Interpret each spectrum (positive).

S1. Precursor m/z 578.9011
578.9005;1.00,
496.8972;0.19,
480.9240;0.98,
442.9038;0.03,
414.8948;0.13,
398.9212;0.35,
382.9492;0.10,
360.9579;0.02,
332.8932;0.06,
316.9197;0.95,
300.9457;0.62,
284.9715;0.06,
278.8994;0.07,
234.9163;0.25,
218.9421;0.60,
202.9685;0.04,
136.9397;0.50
Reads as inorganic or metal-containing ion. Confidence 0.80. Observed at 0.4 min.

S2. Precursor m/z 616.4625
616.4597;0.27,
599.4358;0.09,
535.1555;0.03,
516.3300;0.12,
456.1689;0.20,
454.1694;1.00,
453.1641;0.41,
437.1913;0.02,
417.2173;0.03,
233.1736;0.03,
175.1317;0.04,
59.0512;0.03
Tentative composition C30H66NO11+. This scan alone may not settle the call. Some main peaks are unassigned, so the spectrum may be mixed. Observed at 0.6 min.

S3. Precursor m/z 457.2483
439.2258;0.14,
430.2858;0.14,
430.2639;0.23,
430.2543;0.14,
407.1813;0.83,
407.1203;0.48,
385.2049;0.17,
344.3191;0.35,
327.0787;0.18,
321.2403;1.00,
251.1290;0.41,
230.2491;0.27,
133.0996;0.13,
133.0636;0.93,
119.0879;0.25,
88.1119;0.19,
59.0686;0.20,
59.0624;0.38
Small ions: 88.1119 C5H14N+. No confident formula. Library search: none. Observed at 1.0 min.

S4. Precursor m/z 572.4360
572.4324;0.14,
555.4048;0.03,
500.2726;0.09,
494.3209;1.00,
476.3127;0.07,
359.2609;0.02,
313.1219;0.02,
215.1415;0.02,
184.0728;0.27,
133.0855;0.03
Composition C28H62NO10+; not identified further. This scan alone may not settle the call. Some main peaks are unassigned, so the spectrum may be mixed. Observed at 1.1 min.

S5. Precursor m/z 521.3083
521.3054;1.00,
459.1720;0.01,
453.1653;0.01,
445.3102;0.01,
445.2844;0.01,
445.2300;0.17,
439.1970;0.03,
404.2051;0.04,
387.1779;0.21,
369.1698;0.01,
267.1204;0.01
Tentative composition C24H50KO9+. This scan alone may not settle the call. Observed at 0.6 min.

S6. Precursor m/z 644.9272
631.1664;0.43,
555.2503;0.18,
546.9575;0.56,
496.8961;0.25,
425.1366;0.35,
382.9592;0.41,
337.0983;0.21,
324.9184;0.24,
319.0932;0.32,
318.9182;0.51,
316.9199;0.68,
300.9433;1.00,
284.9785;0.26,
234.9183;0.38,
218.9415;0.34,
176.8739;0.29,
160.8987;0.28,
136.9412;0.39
Reads as inorganic or metal-containing ion. This scan alone may not settle the call. Confidence 0.75. Observed at 0.5 min.

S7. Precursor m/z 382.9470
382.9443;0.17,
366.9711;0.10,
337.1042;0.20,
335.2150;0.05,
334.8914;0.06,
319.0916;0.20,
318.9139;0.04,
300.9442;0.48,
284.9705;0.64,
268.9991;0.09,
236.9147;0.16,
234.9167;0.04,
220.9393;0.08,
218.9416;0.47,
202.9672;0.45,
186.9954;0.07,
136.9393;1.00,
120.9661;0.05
Reads as inorganic or metal-containing ion. Confidence 0.80. Observed at 0.5 min.

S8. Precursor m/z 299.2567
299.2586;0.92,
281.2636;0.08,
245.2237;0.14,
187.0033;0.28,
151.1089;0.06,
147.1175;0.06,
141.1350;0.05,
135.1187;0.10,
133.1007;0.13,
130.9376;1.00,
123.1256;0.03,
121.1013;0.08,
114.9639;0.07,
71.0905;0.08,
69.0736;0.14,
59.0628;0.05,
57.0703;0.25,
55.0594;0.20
Composition C18H35O3+; not identified further. This scan alone may not settle the call. Some main peaks are unassigned, so the spectrum may be mixed. Observed at 1.1 min.

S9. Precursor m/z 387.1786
387.1800;0.35 = C22H27O6+ (precursor),
267.1324;0.09,
147.0685;0.05,
137.0602;0.05 = C8H9O2+,
133.0680;0.03,
129.0495;0.07,
121.0642;0.45 = C8H9O+,
119.0855;0.06 = C9H11+,
119.0503;0.22 = C8H7O+,
105.0703;1.00 = C8H9+,
85.0295;0.04,
69.0369;0.08,
53.0530;0.04
[M+H]+ of C22H26O6; best candidate, uncertain: Cc1ccc(C2OC3COC(c4ccc(C)cc4)OC3C(C(O)CO)O2)cc1. Confidence 0.59. Observed at 0.6 min.
Candidates for C22H26O6 [M+H]+, with the chance of each: Cc1ccc(C2OC3COC(c4ccc(C)cc4)OC3C(C(O)CO)O2)cc1 (59%); Cc1ccc(COC2OC3COC(c4ccc(C)cc4)OC3C(O)C2O)cc1 (5%); none of these (36%)

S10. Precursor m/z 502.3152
502.3164;1.00 = C29H44NO6+ (precursor),
488.2987;0.26 = C28H42NO6+ loss of CH2,
478.2336;0.14,
473.2627;0.65,
461.2186;0.13,
460.2676;0.78 = C26H38NO6+ loss of C3H6,
457.2563;0.16 = C27H37O6+ loss of C2H7N,
453.1637;0.35,
437.1907;0.22,
433.1758;0.13,
415.2104;0.56 = C24H31O6+ loss of C5H13N,
281.1374;0.11 = C15H21O5+,
263.1269;0.15 = C15H19O4+,
261.1100;0.12,
161.1321;0.20 = C12H17+,
135.0795;0.12 = C9H11O+,
119.0855;0.69 = C9H11+,
88.1127;0.29 = C5H14N+
Tentative composition C29H44NO6+. Confidence 0.54. Observed at 1.0 min.

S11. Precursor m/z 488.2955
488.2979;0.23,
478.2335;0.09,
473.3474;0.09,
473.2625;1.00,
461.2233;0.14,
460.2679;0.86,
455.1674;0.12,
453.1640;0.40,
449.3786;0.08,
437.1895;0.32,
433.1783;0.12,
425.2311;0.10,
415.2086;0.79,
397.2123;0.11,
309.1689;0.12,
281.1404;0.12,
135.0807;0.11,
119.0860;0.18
Neutral losses: C2H4 to 460.2679. Small ions: 119.0860 C9H11+. No confident formula. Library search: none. Observed at 1.0 min.

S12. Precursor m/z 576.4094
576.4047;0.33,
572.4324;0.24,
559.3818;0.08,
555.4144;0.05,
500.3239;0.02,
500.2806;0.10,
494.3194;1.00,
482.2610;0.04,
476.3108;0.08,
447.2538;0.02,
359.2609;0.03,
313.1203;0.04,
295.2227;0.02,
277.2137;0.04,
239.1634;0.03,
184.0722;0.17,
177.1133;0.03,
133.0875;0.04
Tentative composition C30H58NO9+. The call may need more than this one scan. Observed at 1.1 min.

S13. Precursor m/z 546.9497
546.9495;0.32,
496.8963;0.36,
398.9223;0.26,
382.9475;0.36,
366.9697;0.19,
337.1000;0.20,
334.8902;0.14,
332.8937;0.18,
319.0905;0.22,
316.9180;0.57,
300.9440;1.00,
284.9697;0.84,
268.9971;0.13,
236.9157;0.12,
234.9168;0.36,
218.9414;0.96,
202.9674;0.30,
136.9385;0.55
Reads as inorganic or metal-containing ion. Confidence 0.80. Observed at 0.5 min.

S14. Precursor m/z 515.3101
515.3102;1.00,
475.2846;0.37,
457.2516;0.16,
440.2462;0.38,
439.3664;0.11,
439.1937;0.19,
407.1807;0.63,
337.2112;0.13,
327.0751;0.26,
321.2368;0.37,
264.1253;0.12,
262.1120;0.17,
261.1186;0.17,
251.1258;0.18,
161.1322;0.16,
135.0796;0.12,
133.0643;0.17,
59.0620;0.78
Small ions: 161.1322 C12H17+. No confident formula. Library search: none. Observed at 1.0 min.

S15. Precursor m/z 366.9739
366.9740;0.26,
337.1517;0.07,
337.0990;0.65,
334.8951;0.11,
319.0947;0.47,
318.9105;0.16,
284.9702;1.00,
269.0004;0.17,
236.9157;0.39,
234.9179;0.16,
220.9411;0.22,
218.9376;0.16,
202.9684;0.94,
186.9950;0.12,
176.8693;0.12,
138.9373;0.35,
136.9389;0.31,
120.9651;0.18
Reads as inorganic or metal-containing ion. This scan alone may not settle the call. Confidence 0.75. Observed at 0.4 min.

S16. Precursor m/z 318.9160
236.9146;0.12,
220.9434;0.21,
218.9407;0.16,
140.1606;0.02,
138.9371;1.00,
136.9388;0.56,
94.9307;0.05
Reads as inorganic or metal-containing ion. Confidence 0.80. Observed at 0.4 min.

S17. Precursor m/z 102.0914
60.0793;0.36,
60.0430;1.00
Tentative composition C5H12NO+. Observed at 0.2 min.

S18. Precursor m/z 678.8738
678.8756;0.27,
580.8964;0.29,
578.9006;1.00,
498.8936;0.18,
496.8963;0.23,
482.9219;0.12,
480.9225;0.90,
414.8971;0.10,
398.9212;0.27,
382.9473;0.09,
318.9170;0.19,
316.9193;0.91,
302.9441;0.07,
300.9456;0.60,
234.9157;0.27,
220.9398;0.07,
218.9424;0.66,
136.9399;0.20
Reads as inorganic or metal-containing ion. Confidence 0.80. Observed at 0.4 min.

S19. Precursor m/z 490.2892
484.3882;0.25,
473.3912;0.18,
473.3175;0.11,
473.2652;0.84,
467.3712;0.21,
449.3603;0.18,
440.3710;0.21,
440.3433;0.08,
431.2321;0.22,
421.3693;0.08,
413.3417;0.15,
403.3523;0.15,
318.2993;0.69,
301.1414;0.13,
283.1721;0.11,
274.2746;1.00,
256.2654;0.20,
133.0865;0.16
Tentative composition C26H40N3O6+. Observed at 1.2 min.

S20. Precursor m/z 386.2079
386.2083;0.13 = C19H33NO5P+ (precursor),
369.1819;1.00 = C19H30O5P+ loss of NH3,
313.1196;0.95 = C15H22O5P+ loss of C4H11N,
257.0565;0.10 = C11H14O5P+ loss of C8H19N,
227.0461;0.03,
175.0150;0.04 = C6H8O4P+,
83.0502;0.03
Tentative composition C19H33NO5P+. Confidence 0.57. Observed at 0.8 min.

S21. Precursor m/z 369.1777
369.1807;0.58 = C21H25N2O4+ (precursor),
313.1192;1.00 = C17H17N2O4+ loss of C4H8,
257.0559;0.12 = C13H9N2O4+ loss of C8H16,
227.0466;0.04 = C12H7N2O3+ loss of C9H18O,
175.0148;0.10,
173.0966;0.06 = C12H13O+ loss of C9H12N2O3,
147.1156;0.02,
145.1016;0.03,
133.0642;0.05 = C9H9O+,
83.0498;0.03
Tentative composition C21H25N2O4+. Confidence 0.73. Observed at 0.9 min.

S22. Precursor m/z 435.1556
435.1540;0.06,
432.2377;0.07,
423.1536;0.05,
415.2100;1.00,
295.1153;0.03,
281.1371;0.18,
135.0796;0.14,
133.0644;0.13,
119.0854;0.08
Tentative composition C24H28KO5+. Another ion of the same compound would help confirm this. Some main peaks are unassigned, so the spectrum may be mixed. Observed at 0.9 min.

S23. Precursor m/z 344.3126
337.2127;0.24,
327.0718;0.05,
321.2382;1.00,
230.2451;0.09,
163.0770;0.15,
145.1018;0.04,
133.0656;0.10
Tentative composition C20H42NO3+. This scan alone may not settle the call. Some main peaks are unassigned, so the spectrum may be mixed. Observed at 1.0 min.

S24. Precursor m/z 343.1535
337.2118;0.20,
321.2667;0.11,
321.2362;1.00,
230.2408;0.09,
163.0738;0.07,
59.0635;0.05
Tentative composition C20H23O5+. This scan alone may not settle the call. Some main peaks are unassigned, so the spectrum may be mixed. Observed at 1.0 min.

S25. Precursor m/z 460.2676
460.2691;1.00 = C26H38NO6+ (precursor),
437.1931;0.35,
415.2117;0.84 = C24H31O6+ loss of C2H7N,
295.1176;0.02,
281.1381;0.10 = C15H21O5+ loss of C11H17NO,
135.0805;0.18 = C9H11O+,
119.0861;0.57 = C9H11+
Tentative composition C26H38NO6+. Confidence 0.59. Observed at 0.8 min.

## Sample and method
Species: Homo sapiens
Material: plasma
Project: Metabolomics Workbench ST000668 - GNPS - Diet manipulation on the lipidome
